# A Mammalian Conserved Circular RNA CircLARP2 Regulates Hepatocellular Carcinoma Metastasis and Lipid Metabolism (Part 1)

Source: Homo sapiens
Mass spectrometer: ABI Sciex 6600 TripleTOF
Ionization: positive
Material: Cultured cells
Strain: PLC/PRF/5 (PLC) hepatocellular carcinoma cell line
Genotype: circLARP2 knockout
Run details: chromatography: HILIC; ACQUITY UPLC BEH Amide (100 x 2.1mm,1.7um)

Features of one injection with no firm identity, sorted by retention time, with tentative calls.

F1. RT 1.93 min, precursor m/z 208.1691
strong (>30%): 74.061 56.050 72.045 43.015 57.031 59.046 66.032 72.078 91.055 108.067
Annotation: Best ion formula, uncertain: C13H22NO+. This ion alone may not settle the call. Much of the strong signal is not assigned to this ion.

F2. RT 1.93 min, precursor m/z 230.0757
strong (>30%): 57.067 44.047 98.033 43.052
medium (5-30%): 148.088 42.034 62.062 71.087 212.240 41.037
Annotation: Losses from the precursor: C5H8O4 to 98.033. Small ions: 42.034 C2H4N+, 41.037 C3H5+.

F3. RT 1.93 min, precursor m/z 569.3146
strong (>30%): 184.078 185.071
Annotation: Best ion formula, uncertain: C24H50NaO13+. This ion alone may not settle the call. The spectrum may be mixed.

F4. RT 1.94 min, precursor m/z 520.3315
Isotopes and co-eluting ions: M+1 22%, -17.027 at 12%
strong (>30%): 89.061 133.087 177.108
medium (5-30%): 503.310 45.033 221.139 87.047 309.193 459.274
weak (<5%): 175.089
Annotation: Composition C22H50NO12+; not identified further. Much of the strong signal is not assigned to this ion.

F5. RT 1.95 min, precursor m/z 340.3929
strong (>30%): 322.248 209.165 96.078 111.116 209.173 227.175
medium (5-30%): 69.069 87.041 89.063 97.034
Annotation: Small ions: 111.116 C8H15+, 69.069 C5H9+. The spectrum may be mixed.

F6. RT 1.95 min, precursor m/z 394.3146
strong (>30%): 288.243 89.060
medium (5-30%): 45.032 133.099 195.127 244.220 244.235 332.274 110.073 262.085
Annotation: Small ions: 89.060 C4H9O2+, 45.032 C2H5O+. Commonly read as 89.060 (polyethylene glycol unit), though other structures fit. The spectrum may be mixed.

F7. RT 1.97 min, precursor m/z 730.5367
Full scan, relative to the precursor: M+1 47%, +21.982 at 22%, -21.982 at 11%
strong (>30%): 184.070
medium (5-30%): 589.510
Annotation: Composition C40H77NO8P+; not identified further. This scan alone may not settle the call.

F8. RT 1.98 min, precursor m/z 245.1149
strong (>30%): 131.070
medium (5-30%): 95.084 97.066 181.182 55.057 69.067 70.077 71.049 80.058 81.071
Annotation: Candidate ion formulas, none certain: C15H17O3+ 0.12. Small ions: 97.066 C6H9O+, 81.071 C6H9+.

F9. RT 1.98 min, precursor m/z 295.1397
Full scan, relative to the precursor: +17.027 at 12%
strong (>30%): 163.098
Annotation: Candidate ion formulas, none certain: C13H19N4O4+ 0.45. Losses from the precursor: C5H8O4 to 163.098.

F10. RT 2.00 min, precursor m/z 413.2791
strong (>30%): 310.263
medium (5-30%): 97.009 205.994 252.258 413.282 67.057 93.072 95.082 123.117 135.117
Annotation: Small ions: 135.117 C10H15+, 123.117 C9H15+.

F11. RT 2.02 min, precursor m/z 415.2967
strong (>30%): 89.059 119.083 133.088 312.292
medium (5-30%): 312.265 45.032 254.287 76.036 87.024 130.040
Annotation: Small ions: 89.059 C4H9O2+, 45.032 C2H5O+. Commonly read as 89.059 (polyethylene glycol unit), though other structures fit. The spectrum may be mixed.

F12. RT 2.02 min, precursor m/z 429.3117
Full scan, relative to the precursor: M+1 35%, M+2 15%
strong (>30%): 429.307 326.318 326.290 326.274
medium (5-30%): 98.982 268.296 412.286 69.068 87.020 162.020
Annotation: Losses from the precursor: NH3 to 412.286. Small ions: 69.068 C5H9+.

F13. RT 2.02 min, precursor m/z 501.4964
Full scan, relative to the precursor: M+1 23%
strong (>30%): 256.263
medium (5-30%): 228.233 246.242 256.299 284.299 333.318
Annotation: Candidate ion formulas, none certain: C30H65N2O3+ 0.20.

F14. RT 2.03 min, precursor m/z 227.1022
strong (>30%): 55.053 [C4H7+] 110.066 43.054 [C3H7+] 69.068 [C5H9+] 81.066 83.084 181.097 [C9H13N2O2+ (CH2O2 lost)]
medium (5-30%): 41.037 [C3H5+] 55.016 [C3H3O+] 57.034 [C3H5O+]
Annotation: Best ion formula, uncertain: C10H15N2O4+. This spectrum alone may not be enough to confirm it. The spectrum may be mixed.

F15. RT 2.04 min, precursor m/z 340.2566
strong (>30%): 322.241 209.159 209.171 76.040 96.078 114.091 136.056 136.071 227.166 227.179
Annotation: Composition C18H34N3O3+; not identified further. This scan alone may not settle the call. The spectrum may be mixed.

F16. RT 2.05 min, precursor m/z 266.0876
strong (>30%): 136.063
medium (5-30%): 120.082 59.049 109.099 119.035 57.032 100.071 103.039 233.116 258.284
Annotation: Small ions: 120.082 C8H10N+, 103.039 C4H7O3+, 59.049 C3H7O+, 57.032 C3H5O+. Commonly read as 120.082 (phenylalanine immonium), though other structures fit. The spectrum may be mixed.

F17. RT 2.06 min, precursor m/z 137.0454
strong (>30%): 55.030 [C2H3N2+ (C3H2N2O lost)] 83.025 [C3H3N2O+ (C2H2N2 lost)] 119.031
Annotation: C5H5N4O+; most likely C5H4N4O as [M+H]+. No structure assigned.
Structure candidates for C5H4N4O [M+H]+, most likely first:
Allopurinol, Oc1ncnc2n[nH]cc12, p=0.41
9-hydroxypurine, On1cnc2cncnc21, p=0.13
3H-pyrazolo[4,3-d]pyrimidin-7-ol, Oc1ncnc2c1N=NC2, p=0.11
Hypoxanthine, Oc1ncnc2nc[nH]c12, p=0.04
other, p=0.31

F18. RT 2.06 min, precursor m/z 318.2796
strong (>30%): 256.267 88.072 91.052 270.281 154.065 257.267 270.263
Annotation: Best ion formula, uncertain: C21H36NO+. This scan alone may not settle the call.

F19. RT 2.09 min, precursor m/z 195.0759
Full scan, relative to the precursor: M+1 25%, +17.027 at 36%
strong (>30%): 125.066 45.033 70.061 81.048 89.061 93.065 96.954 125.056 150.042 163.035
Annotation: Best ion formula, uncertain: C9H11N2O3+. This spectrum alone may not be enough to confirm it. Much of the strong signal is not assigned to this ion.

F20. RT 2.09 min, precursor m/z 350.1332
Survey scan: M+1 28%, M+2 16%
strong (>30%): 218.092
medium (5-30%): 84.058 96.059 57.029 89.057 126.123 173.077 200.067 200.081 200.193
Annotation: Candidate ion formulas, none certain: C16H20N3O6+ 0.34. Losses from the precursor: C5H8O4 to 218.092.

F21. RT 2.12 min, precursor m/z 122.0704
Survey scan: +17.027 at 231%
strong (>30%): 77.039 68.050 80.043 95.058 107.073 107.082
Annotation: Best ion formula, uncertain: C6H8N3+. May be an in-source fragment.

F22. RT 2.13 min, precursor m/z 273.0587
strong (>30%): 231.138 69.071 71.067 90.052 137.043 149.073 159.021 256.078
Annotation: Composition C10H10N4NaO4+; not identified further. This ion alone may not settle the call. The spectrum may be mixed.

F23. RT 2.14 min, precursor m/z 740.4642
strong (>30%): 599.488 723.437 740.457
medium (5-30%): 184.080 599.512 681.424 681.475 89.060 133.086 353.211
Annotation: Losses from the precursor: NH3 to 723.437. Small ions: 89.060 C4H9O2+. The spectrum may be mixed.

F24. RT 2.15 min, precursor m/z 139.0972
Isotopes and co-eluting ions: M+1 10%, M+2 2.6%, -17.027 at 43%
strong (>30%): 69.033 41.037 [C3H5+ (C3H6N4 lost)] 77.034 82.987 122.090
Annotation: Best ion formula, uncertain: C6H11N4+.
Structure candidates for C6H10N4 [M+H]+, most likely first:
Pentetrazol, C1CCc2nnnn2CC1, p=0.27
other, p=0.73

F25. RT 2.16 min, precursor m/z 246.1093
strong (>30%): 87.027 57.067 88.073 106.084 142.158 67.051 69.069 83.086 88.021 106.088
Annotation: Small ions: 83.086 C6H11+, 69.069 C5H9+. The spectrum may be mixed.

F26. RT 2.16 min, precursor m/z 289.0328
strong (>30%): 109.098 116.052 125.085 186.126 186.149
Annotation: Composition C10H10KN4O4+; not identified further. This ion alone may not settle the call. Much of the strong signal is not assigned to this ion. The spectrum may be mixed.

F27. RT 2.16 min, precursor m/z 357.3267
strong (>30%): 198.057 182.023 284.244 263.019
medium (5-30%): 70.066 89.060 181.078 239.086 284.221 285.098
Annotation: Small ions: 89.060 C4H9O2+, 70.066 C4H8N+. Commonly read as 89.060 (polyethylene glycol unit), 70.066 (proline immonium), though other structures fit. The spectrum may be mixed.

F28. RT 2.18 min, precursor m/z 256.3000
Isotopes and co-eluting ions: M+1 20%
strong (>30%): 256.301 [C17H38N+ (precursor)] 57.069 [C4H9+] 43.054 [C3H7+] 71.084 [C5H11+]
medium (5-30%): 41.039 [C3H5+] 85.097 85.105 107.053 137.094 211.073
Annotation: Best ion formula, uncertain: C17H38N+. This scan alone may not settle the call.

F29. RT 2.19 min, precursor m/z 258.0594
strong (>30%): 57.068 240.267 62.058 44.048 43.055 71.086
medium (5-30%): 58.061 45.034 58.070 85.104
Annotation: Small ions: 57.068 C4H9+, 45.034 C2H5O+, 44.048 C2H6N+, 43.055 C3H7+. The spectrum may be mixed.

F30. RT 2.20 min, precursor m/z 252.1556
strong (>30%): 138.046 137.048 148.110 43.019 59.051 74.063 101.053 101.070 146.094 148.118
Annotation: Best ion formula, uncertain: C12H23NNaO3+. This ion alone may not settle the call. The spectrum may be mixed.

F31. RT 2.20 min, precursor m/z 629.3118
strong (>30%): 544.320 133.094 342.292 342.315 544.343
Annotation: Best ion formula, uncertain: C26H54KO14+. This ion alone may not settle the call. The spectrum may be mixed.

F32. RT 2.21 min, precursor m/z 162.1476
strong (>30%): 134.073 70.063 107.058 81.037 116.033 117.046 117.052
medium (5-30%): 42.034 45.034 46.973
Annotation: Small ions: 45.034 C2H5O+. The spectrum may be mixed.

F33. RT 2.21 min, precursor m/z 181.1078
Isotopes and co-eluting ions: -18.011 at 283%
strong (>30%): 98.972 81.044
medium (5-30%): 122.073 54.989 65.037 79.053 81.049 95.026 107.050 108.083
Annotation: Best ion formula, uncertain: C8H13N4O+. May be an in-source fragment. Much of the strong signal is not assigned to this ion.

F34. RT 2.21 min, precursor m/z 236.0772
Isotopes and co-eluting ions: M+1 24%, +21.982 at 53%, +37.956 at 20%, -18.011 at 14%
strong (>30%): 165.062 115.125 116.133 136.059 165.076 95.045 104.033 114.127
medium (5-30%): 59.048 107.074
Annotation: Small ions: 104.033 C3H6NO3+, 59.048 C3H7O+.
